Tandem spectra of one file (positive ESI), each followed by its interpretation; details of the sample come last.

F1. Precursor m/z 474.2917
{"peak_mz": [70.065,72.081,86.096,89.060,132.102,133.086,143.118,171.149,173.092,177.112,226.118,231.170,244.129,315.202,343.197], "i": [159,1000,234,499,50,314,104,62,50,61,406,139,126,76,56], "ion": ["C4H8N+","C4H10N+","C5H12N+","C4H9O2+","C6H14NO2+","C6H13O3+","C7H15N2O+","C9H19N2O+","C7H13N2O3+","C8H17O4+","C10H16N3O3+","C11H23N2O3+","C10H18N3O4+","C14H27N4O4+","C15H27N4O5+"]}
Call: Ion formula probably C21H40N5O7+. It comes off at 2.6 min.

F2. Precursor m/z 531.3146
{"peak_mz": [55.050,57.070,72.081,73.085,84.081,86.096,94.090,129.102,136.996,173.225,186.124,272.330,283.139,351.820,396.224,414.235,508.607,521.847], "i": [52,52,76,62,278,102,60,1000,59,56,73,64,124,70,69,87,94,71], "ion": ["","C4H9+","C4H10N+","","C5H10N+","C5H12N+","","C6H13N2O+","","","C8H16N3O2+","","","","C18H30N5O5+","C18H32N5O6+","",""]}
Call: Ion formula probably C23H43N6O8+. The call may need more than this one scan. It comes off at 1.1 min.

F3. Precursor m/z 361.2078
{"peak_mz": [55.055,70.065,72.081,74.060,80.879,84.045,86.096,90.976,116.071,119.081,132.102,143.118,159.927,163.075,172.025,176.065,184.108,185.092,191.103,193.873,197.901,212.103,215.140,226.118,228.927,260.113,266.867,343.197], "i": [51,94,1000,282,54,86,333,117,60,63,277,122,48,83,64,64,69,74,208,51,57,106,87,145,64,60,59,136], "ion": ["C4H7+","C4H8N+","C4H10N+","C3H8NO+","","C4H6NO+","C5H12N+","","C5H10NO2+","C4H11N2O2+","C6H14NO2+","C7H15N2O+","","C10H11O2+","","","C8H14N3O2+","C8H13N2O3+","C7H15N2O4+","","","C9H14N3O3+","C10H19N2O3+","C10H16N3O3+","","C11H18NO6+","","C15H27N4O5+ (loss of H2O)"]}
Call: Ion C15H29N4O6+, likely [M+H]+ of C15H28N4O6; structure open. It comes off at 0.9 min.
Ranked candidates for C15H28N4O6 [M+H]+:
- 0.21 CC(NC(=O)C(C)NC(=O)C(N)C(C)C)C(=O)NC(C(=O)O)C(C)O
- 0.13 CC(NC(=O)C(NC(=O)C(C)NC(=O)C(N)C(C)C)C(C)O)C(=O)O
- 0.05 CC(N)C(=O)NC(C(=O)NC(C)C(=O)NC(C(=O)O)C(C)O)C(C)C
- 0.04 CCC(C)C(NC(=O)C(NC(=O)C(N)C(C)C)C(O)C(N)=O)C(=O)O (in silico)
- 0.57 none of these

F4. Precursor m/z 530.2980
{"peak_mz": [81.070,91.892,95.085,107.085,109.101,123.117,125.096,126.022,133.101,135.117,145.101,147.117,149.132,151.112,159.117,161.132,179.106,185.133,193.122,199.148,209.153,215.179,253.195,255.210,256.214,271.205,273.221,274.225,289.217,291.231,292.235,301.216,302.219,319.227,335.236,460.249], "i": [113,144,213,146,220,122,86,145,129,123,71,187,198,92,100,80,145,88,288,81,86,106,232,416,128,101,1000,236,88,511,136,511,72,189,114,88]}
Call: By mass alone: 161.132 C12H17+, 159.117 C12H15+, 151.112 C10H15O+, 149.132 C11H17+, 147.117 C11H15+, 145.101 C11H13+, 135.117 C10H15+, 133.101 C10H13+, 125.096 C8H13O+, 123.117 C9H15+, 109.101 C8H13+, 107.085 C8H11+, 95.085 C7H11+, 81.070 C6H9+. It comes off at 3.7 min.

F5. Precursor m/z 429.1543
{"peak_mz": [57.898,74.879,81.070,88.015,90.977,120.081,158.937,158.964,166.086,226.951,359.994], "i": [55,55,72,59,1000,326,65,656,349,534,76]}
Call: By mass alone: 166.086 C9H12NO2+, 120.081 C8H10N+, 81.070 C6H9+. Often a marker: 120.081 (phenylalanine immonium); isomers are possible. It comes off at 6.6 min.

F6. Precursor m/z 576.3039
{"peak_mz": [55.055,55.074,70.065,72.081,84.044,84.081,86.096,87.100,110.071,120.081,129.102,136.076,148.005,150.058,163.929,171.149,184.184,199.144,201.124,229.118,311.199,314.170,325.321,329.211,347.221,460.366], "i": [111,65,478,1000,99,147,713,109,114,102,209,86,74,86,74,301,75,127,288,82,99,432,78,125,146,111], "ion": ["C4H7+","","C4H8N+","C4H10N+","C4H6NO+","C5H10N+","C5H12N+","","C5H8N3+","C8H10N+","C6H13N2O+","C8H10NO+","","C5H12NO2S+","","C9H19N2O+","","C10H19N2O2+","C9H17N2O3+","C10H17N2O4+","","C14H24N3O5+","C20H41N2O+","C21H29O3+","C21H31O4+",""]}
Call: Ion C25H46N5O8S+, likely [M+H]+ of C25H45N5O8S; structure open. It comes off at 2.8 min.

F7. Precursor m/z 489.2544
{"peak_mz": [70.065,72.081,84.044,84.081,86.096,87.100,91.890,101.071,102.055,103.911,114.055,120.081,127.087,129.102,132.102,133.061,152.171,157.134,159.091,181.061,183.113,197.129,201.124,215.139,217.081,227.067,229.118,232.129,243.134,245.076,284.161,286.735,362.937], "i": [423,492,118,145,1000,48,124,66,260,46,64,92,85,163,103,46,46,66,68,50,175,185,155,157,65,61,178,71,191,92,86,65,61], "ion": ["C4H8N+","C4H10N+","C4H6NO+","C5H10N+","C5H12N+","","","C4H9N2O+","C4H8NO2+","","C5H8NO2+","C8H10N+","C6H11N2O+","C6H13N2O+","C6H14NO2+","C4H9N2O3+","","C8H17N2O+","C10H11N2+","C8H9N2O3+","C9H15N2O2+","C10H17N2O2+","C9H17N2O3+","C10H19N2O3+","C8H13N2O5+","C9H11N2O5+","C10H17N2O4+","C9H18N3O4+","C11H19N2O4+","C9H13N2O6+","C13H22N3O4+","",""]}
Call: Ion C21H37N4O9+, likely [M+H]+ of C21H36N4O9; structure open. Class: Polypeptides. It comes off at 2.5 min.

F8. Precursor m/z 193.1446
{"peak_mz": [56.050,58.066,59.061,60.045,70.065,83.060,85.076,89.060,91.891,93.070,95.060,107.085,109.076,110.071,111.092,112.087,113.082,114.103,123.067,124.087,125.082,133.086,135.044,135.117,136.087,136.120,137.107,138.103,149.082,150.103,151.098,152.118,153.077,153.113,177.114,178.109], "i": [130,368,123,117,121,96,166,888,118,123,87,137,131,220,345,169,86,117,121,122,76,196,951,1000,397,103,107,145,175,150,259,93,93,341,180,76], "ion": ["C3H6N+","C3H8N+","C2H7N2+","","C4H8N+","C4H7N2+","C4H9N2+","","","C7H9+","C5H7N2+ (loss of C5H10N2)","C8H11+ (loss of C2H6N4)","C6H9N2+ (loss of C4H8N2)","C5H8N3+ (loss of C5H9N)","C6H11N2+ (loss of C4H6N2)","C5H10N3+ (loss of C5H7N)","C4H9N4+ (loss of C6H8)","C5H12N3+ (loss of C5H5N)","C5H7N4+ (loss of C5H10)","C6H10N3+ (loss of C4H7N)","C5H9N4+ (loss of C5H8)","","","","C7H10N3+ (loss of C3H7N)","","C8H13N2+ (loss of C2H4N2)","C7H12N3+ (loss of C3H5N)","C7H9N4+ (loss of C3H8)","C8H12N3+ (loss of C2H5N)","C7H11N4+ (loss of C3H6)","C8H14N3+ (loss of C2H3N)","","C7H13N4+ (loss of C3H4)","",""]}
Call: Ion formula probably C10H17N4+. The call may need more than this one scan. It comes off at 7.2 min.

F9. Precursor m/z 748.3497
{"peak_mz": [56.050,69.953,70.065,70.918,71.069,72.081,84.081,86.096,91.892,97.052,98.060,120.081,126.055,129.102,136.076,137.079,175.071,183.149,189.124,211.144,286.176,300.119,308.196,366.130,379.937,383.228,384.232], "i": [43,42,987,53,65,55,149,292,99,48,89,76,137,149,1000,72,76,253,74,172,262,68,73,78,71,814,143], "ion": ["C3H6N+","","C4H8N+","","","C4H10N+","C5H10N+","C5H12N+","","","C5H8NO+","C8H10N+","C6H8NO2+","C6H13N2O+","C8H10NO+","","C6H11N2O4+","C10H19N2O+","C8H17N2O3+","C11H19N2O2+","C13H24N3O4+","C12H18N3O6+","C16H26N3O3+","","","",""]}
Call: Ion formula probably C34H50N7O12+. It comes off at 2.6 min.
Ranked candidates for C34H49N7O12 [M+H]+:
- 0.12 CC(C)CC(NC(=O)C1CCCN1C(=O)C1CCCN1C(=O)C(CC(=O)O)NC(=O)C(CO)NC(=O)C(N)Cc1ccc(O)cc1)C(=O)NCC(=O)O (in silico)
- 0.88 none of these

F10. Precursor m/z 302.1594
{"peak_mz": [70.065,72.081,86.096,88.039,89.043,116.107,144.102], "i": [50,57,135,1000,41,46,343], "ion": ["C4H8N+","C4H10N+","C5H12N+","C3H6NO2+","","C6H14NO+","C7H14NO2+"]}
Call: Ion formula probably C14H24NO6+. It comes off at 1.7 min.

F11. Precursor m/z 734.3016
{"peak_mz": [54.062,70.065,84.081,118.016,118.128,129.102,173.119,226.119,242.859,357.041,366.118,383.814,469.213,497.327,542.216,549.045,582.833,663.340,697.049], "i": [59,385,244,72,72,1000,72,230,82,79,72,78,76,84,73,91,83,89,75], "ion": ["","C4H8N+","C5H10N+","","","C6H13N2O+","","C10H16N3O3+","","","","","","C24H45N6O3S+","C24H36N3O9S+","","","",""]}
Call: Ion C29H48N7O13S+, likely [M+H]+ of C29H47N7O13S; structure open. Class: Polypeptides. This scan alone may not settle the call. It comes off at 1.8 min.
Ranked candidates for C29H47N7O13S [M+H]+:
- 0.08 CSCCC(NC(=O)C(CC(=O)O)NC(=O)C1CCCN1C(=O)C(CCC(=O)O)NC(=O)C(CCCCN)NC(=O)C(N)CC(=O)O)C(=O)O (in silico)
- 0.03 CSCCC(NC(=O)C(CC(=O)O)NC(=O)C1CCCN1C(=O)C(CCC(=O)O)NC(=O)C(CC(=O)O)NC(=O)C(N)CCCCN)C(=O)O (in silico)
- 0.89 none of these

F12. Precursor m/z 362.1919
{"peak_mz": [56.050,74.060,84.044,84.081,86.096,90.976,91.891,101.071,102.055,132.102,140.071,141.066,158.081,158.964,159.076,168.066,170.045,185.092,186.076,187.072,197.128,203.103,204.106,231.097,232.100,243.133,283.129], "i": [59,321,183,43,136,167,63,143,170,125,456,67,46,56,54,291,78,200,46,46,75,1000,75,748,52,136,41], "ion": ["C3H6N+","C3H8NO+","C4H6NO+","C5H10N+","C5H12N+","","","C4H9N2O+","C4H8NO2+","C6H14NO2+","C7H10NO2+","C6H9N2O2+","C7H12NO3+","","C6H11N2O3+","C8H10NO3+","C7H8NO4+","C8H13N2O3+","C8H12NO4+","C7H11N2O4+","C10H17N2O2+","C8H15N2O4+","","C9H15N2O5+","","C11H19N2O4+","C13H19N2O5+ (loss of C2H9NO2)"]}
Call: Tentatively Thr-Glu-Ile, CCC(C)C(NC(=O)C(CCC(=O)O)NC(=O)C(N)C(C)O)C(=O)O or a related isomer (C15H27N3O7, [M+H]+). Class: Polypeptides. It comes off at 1.2 min.
Ranked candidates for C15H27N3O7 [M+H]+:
- 0.25 Thr-Glu-Leu, CC(C)CC(NC(=O)C(CCC(=O)O)NC(=O)C(N)C(C)O)C(=O)O
- 0.09 Thr-Glu-Ile, CCC(C)C(NC(=O)C(CCC(=O)O)NC(=O)C(N)C(C)O)C(=O)O
- 0.66 none of these

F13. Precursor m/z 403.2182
{"peak_mz": [70.065,72.081,73.084,74.060,84.044,84.081,86.096,118.086,124.040,137.994,141.066,159.076,162.013,185.165,187.071,217.154,284.869,286.139,328.687,363.183], "i": [104,1000,58,75,56,85,157,57,48,48,184,166,45,60,313,263,60,64,48,54], "ion": ["C4H8N+","C4H10N+","","C3H8NO+","C4H6NO+","C5H10N+","C5H12N+","C5H12NO2+","C6H6NO2+","C4N3O3+","C6H9N2O2+","C6H11N2O3+","","C10H21N2O+","C7H11N2O4+","C10H21N2O3+","","C12H20N3O5+","",""]}
Call: Ion C17H31N4O7+, likely [M+H]+ of C17H30N4O7; structure open. Class: Polypeptides. It comes off at 1.2 min.

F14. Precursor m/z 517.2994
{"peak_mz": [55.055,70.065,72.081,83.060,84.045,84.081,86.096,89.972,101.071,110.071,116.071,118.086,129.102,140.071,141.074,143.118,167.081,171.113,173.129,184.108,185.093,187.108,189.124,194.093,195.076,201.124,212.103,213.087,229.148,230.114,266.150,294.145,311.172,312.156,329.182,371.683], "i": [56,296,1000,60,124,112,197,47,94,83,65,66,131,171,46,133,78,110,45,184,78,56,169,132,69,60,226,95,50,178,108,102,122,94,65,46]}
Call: By mass alone: 171.113 C8H15N2O2+, 167.081 C8H11N2O2+, 143.118 C7H15N2O+, 140.071 C7H10NO2+, 129.102 C6H13N2O+, 118.086 C5H12NO2+, 116.071 C5H10NO2+, 110.071 C5H8N3+, 101.071 C4H9N2O+, 86.096 C5H12N+, 84.081 C5H10N+, 84.045 C4H6NO+, 83.060 C4H7N2+, 72.081 C4H10N+, 70.065 C4H8N+, 55.055 C4H7+. Often a marker: 86.096 (leucine or isoleucine immonium), 70.065 (proline immonium); isomers are possible. It comes off at 2.1 min.

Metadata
Species: Mus sp.
Acquired on: Q Exactive
Material: small intestine lumen contents
Study: Mice GI lumen contents
Keywords: Metabolomics, Mice, Mice GI contents
